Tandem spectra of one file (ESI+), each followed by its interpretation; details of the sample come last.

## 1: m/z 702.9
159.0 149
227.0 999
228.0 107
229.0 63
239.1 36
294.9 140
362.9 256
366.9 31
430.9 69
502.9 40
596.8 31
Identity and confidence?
Likely salt cluster ion: C10O10F15Na6+. It comes off at 13.1 min.

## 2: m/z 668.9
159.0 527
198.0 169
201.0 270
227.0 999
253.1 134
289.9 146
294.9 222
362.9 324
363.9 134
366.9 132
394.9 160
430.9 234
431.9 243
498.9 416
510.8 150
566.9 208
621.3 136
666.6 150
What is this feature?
Reads as inorganic or metal-containing ion. It comes off at 13.1 min.

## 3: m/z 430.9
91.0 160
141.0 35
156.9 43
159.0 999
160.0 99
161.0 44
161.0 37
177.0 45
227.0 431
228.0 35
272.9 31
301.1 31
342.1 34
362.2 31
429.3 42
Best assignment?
Reads as inorganic or metal-containing ion. It comes off at 13.1 min.

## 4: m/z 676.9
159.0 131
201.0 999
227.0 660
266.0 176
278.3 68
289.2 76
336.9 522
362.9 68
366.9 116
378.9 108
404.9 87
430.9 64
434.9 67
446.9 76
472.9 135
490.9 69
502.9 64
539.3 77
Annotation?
Reads as inorganic or metal-containing ion. It comes off at 13.1 min.

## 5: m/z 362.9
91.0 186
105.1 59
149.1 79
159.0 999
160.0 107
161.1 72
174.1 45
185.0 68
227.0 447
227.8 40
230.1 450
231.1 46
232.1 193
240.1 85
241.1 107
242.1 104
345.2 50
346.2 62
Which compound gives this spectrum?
Reads as inorganic or metal-containing ion. This scan alone may not settle the call. It comes off at 13.1 min.

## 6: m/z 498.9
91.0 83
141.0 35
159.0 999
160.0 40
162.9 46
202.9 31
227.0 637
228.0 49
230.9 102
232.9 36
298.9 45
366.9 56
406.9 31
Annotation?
Reads as inorganic or metal-containing ion. It comes off at 13.2 min.

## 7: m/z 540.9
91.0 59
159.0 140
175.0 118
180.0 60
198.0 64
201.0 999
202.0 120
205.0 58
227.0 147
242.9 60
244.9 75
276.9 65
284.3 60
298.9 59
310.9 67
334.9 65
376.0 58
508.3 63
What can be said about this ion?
Reads as inorganic or metal-containing ion. It comes off at 13.2 min.

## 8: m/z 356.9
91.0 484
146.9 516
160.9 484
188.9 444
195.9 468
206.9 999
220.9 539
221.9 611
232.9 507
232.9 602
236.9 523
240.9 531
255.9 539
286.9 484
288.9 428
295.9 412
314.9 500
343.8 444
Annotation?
Reads as inorganic or metal-containing ion. It comes off at 13.2 min.

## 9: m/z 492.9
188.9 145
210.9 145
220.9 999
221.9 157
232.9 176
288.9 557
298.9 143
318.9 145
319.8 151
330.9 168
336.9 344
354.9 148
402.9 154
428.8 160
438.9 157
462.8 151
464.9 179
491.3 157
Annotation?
Reads as inorganic or metal-containing ion. It comes off at 13.2 min.

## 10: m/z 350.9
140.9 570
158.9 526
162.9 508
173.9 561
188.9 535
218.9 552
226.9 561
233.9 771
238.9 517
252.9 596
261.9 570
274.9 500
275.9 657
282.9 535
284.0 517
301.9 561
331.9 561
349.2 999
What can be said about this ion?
Reads as inorganic or metal-containing ion. It comes off at 13.2 min.

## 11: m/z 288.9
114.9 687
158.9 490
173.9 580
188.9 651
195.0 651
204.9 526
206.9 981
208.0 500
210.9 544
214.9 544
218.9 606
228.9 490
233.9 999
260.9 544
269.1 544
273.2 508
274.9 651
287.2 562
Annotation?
Reads as inorganic or metal-containing ion. It comes off at 13.3 min.

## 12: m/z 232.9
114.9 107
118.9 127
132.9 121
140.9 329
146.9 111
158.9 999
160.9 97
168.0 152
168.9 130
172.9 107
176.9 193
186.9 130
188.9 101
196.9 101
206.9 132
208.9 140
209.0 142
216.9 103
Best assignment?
Reads as inorganic or metal-containing ion. It comes off at 13.3 min.

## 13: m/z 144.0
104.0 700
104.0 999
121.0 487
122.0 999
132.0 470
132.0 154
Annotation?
Reads as inorganic or metal-containing ion. It comes off at 13.3 min.

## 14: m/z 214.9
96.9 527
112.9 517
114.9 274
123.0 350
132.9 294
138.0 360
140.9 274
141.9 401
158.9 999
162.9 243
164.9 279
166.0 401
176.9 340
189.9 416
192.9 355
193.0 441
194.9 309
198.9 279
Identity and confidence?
Reads as inorganic or metal-containing ion. It comes off at 13.3 min.

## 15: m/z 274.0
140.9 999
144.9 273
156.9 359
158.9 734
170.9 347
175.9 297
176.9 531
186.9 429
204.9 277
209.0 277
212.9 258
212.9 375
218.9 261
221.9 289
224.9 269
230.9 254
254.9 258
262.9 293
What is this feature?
Reads as inorganic or metal-containing ion. It comes off at 13.3 min.

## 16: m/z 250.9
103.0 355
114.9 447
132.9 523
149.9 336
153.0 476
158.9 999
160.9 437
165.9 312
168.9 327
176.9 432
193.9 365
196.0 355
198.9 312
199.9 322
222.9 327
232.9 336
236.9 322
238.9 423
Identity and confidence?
Reads as inorganic or metal-containing ion. It comes off at 13.3 min.

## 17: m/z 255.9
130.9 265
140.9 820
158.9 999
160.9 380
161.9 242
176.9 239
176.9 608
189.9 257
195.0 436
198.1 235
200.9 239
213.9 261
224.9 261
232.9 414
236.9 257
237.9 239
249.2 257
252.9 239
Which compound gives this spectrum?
Reads as inorganic or metal-containing ion. It comes off at 13.3 min.

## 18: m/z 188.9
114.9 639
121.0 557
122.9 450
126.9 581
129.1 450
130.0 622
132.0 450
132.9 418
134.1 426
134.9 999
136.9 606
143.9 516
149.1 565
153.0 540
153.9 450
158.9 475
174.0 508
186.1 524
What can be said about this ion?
Reads as inorganic or metal-containing ion. It comes off at 13.3 min.

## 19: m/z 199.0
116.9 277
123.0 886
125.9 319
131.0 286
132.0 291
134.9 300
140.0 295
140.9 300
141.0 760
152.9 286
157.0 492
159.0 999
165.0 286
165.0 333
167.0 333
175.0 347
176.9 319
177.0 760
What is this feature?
Reads as inorganic or metal-containing ion. It comes off at 13.4 min.

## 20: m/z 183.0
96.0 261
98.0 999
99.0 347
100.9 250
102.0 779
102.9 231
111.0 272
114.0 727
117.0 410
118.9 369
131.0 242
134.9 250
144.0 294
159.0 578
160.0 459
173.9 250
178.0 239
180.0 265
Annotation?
Reads as inorganic or metal-containing ion. It comes off at 13.4 min.

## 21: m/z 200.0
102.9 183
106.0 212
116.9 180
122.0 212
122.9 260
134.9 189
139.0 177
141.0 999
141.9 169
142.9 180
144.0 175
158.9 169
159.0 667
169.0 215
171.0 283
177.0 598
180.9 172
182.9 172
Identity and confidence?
Reads as inorganic or metal-containing ion. It comes off at 13.4 min.

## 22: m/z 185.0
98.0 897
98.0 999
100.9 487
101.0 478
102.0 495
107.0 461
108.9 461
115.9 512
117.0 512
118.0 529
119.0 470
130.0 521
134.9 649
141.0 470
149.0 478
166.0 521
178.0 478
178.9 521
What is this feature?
Reads as inorganic or metal-containing ion. It comes off at 13.4 min.

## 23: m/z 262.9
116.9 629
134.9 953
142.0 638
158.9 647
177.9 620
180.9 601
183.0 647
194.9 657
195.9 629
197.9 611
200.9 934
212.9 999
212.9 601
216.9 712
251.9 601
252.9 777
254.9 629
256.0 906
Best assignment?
Reads as inorganic or metal-containing ion. It comes off at 13.4 min.

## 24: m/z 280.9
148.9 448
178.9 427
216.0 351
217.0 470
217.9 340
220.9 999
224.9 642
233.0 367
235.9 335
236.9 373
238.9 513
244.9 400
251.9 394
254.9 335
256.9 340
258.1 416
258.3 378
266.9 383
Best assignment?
Reads as inorganic or metal-containing ion. It comes off at 13.4 min.

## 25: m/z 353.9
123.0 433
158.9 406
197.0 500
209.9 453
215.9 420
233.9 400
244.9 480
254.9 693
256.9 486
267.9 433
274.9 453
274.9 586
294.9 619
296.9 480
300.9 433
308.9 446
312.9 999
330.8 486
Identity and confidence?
Reads as inorganic or metal-containing ion. It comes off at 13.5 min.
